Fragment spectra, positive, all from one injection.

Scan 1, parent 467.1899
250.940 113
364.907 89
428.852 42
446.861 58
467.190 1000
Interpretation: Best ion formula, uncertain: C21H32NaO10+. This ion alone may not settle the call. RT = 1.7 min

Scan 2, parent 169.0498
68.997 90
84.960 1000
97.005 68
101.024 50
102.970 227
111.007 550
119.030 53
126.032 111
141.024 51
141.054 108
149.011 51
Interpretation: The ion is C8H9O4+. Some main peaks are unassigned, so the spectrum may be mixed. RT = 1.9 min

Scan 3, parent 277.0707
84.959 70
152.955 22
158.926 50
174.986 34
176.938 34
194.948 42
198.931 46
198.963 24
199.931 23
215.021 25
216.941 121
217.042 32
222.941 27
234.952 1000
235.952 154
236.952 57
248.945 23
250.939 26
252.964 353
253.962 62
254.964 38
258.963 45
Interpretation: Reads as inorganic or metal-containing ion. RT = 1.9 min

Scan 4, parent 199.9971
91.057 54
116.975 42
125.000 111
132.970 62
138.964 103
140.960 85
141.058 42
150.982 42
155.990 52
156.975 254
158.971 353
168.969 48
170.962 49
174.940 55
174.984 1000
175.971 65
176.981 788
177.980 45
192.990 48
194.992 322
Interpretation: Reads as inorganic or metal-containing ion. RT = 2.0 min

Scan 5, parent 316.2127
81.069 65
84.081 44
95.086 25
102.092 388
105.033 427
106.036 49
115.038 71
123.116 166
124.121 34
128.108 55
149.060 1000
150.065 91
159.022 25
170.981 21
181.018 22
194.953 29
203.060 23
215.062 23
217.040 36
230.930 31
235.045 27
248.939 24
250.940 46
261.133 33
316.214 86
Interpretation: Best ion formula, uncertain: C16H30NO5+. A better scan would help confirm this. RT = 2.1 min.
Peak formulas, by exact mass: 81.069 C6H9+; 84.081 C5H10N+; 102.092 C5H12NO+; 105.033 C7H5O+; 115.038 C5H7O3+; 123.116 C9H15+ loss of C7H15NO5; 128.108 C7H14NO+ loss of C9H16O4; 149.060 C9H9O2+ loss of C7H21NO3; 316.214 C16H30NO5+ precursor

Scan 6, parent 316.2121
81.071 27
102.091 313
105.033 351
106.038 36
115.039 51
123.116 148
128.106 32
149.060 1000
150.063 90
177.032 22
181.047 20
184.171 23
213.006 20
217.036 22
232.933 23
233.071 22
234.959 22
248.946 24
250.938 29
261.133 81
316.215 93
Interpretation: Best ion formula, uncertain: C16H30NO5+. A better scan would help confirm this. RT = 2.1 min.
Peak formulas, by exact mass: 102.091 C5H12NO+; 105.033 C7H5O+; 115.039 C5H7O3+; 123.116 C9H15+ loss of C7H15NO5; 149.060 C9H9O2+ loss of C7H21NO3; 316.215 C16H30NO5+ precursor

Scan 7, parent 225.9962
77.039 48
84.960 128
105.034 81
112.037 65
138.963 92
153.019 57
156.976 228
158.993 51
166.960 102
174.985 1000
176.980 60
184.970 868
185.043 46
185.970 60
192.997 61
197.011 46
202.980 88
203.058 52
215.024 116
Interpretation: Reads as inorganic or metal-containing ion. RT = 2.1 min

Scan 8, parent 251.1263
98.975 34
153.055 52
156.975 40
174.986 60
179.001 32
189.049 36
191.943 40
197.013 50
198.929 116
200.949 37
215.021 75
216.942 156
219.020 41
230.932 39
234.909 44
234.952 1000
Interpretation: C12H20NaO4+; most likely C12H20O4 as [M+Na]+. No structure assigned. Some main peaks are unassigned, so the spectrum may be mixed. RT = 2.1 min

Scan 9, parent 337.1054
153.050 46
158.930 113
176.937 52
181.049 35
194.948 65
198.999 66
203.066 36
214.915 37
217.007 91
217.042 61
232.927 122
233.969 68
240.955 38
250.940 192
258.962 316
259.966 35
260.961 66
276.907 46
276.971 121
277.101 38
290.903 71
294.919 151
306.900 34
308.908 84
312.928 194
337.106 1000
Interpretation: Best ion formula, uncertain: C18H18NaO5+. This ion alone may not settle the call. Some main peaks are unassigned, so the spectrum may be mixed. RT = 2.1 min

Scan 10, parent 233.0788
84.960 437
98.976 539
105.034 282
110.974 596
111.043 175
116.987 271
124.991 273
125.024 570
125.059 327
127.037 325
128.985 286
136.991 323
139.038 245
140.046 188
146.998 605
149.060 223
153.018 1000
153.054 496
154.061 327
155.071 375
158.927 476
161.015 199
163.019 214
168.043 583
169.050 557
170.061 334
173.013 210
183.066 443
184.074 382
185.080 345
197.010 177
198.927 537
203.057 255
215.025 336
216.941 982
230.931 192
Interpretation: Probably not a sample metabolite as such: calcium adduct ion, CaC8H19NO2S+. RT = 2.2 min

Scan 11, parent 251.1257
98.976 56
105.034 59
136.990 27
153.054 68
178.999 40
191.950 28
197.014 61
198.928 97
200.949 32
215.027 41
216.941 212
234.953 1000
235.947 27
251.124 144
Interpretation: C12H20NaO4+; most likely C12H20O4 as [M+Na]+. No structure assigned. Some main peaks are unassigned, so the spectrum may be mixed. RT = 2.2 min

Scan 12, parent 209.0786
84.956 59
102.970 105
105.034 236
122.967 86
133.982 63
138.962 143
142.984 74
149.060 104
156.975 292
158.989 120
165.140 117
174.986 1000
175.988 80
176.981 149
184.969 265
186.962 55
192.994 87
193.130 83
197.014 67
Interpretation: Reads as inorganic or metal-containing ion. A better scan would help confirm this. RT = 2.2 min

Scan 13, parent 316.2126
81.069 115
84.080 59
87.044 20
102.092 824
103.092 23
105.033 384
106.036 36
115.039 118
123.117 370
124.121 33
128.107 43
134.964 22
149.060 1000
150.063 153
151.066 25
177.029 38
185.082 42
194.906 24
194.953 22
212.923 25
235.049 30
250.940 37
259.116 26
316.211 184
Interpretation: C16H30NO5+; most likely C16H29NO5 as [M+H]+. No structure assigned. Likely class: Fatty Acyls. RT = 2.3 min.
Peak formulas, by exact mass: 81.069 C6H9+; 84.080 C5H10N+; 102.092 C5H12NO+; 105.033 C7H5O+; 115.039 C5H7O3+; 123.117 C9H15+ loss of C7H15NO5; 128.107 C7H14NO+ loss of C9H16O4; 149.060 C9H9O2+ loss of C7H21NO3; 185.082 C9H13O4+ loss of C7H17NO; 316.211 C16H30NO5+ precursor
Structure candidates for C16H29NO5 [M+H]+, most likely first: 21% COC(=O)CCC(=O)OCCN1C(C)(C)CC(O)CC1(C)C; 6% COC(=O)CCC(=O)OC1CC(C)(C)N(CCO)C(C)(C)C1 (in silico); 73% other

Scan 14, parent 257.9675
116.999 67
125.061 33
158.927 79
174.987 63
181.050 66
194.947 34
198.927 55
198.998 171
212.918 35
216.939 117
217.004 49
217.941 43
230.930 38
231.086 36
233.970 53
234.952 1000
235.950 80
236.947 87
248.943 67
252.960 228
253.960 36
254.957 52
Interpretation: Reads as inorganic or metal-containing ion. RT = 2.3 min

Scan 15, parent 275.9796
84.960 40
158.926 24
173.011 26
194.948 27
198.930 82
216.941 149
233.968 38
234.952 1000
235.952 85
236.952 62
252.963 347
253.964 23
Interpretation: Reads as inorganic or metal-containing ion. RT = 2.3 min

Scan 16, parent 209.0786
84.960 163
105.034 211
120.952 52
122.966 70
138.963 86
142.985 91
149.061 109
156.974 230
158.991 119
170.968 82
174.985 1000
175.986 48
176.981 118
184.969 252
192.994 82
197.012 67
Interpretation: Best ion formula, uncertain: C11H13O4+. A better scan would help confirm this. Some main peaks are unassigned, so the spectrum may be mixed. RT = 2.3 min

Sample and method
Organism or sample type: Homo sapiens
Mass spectrometer: impact
Method: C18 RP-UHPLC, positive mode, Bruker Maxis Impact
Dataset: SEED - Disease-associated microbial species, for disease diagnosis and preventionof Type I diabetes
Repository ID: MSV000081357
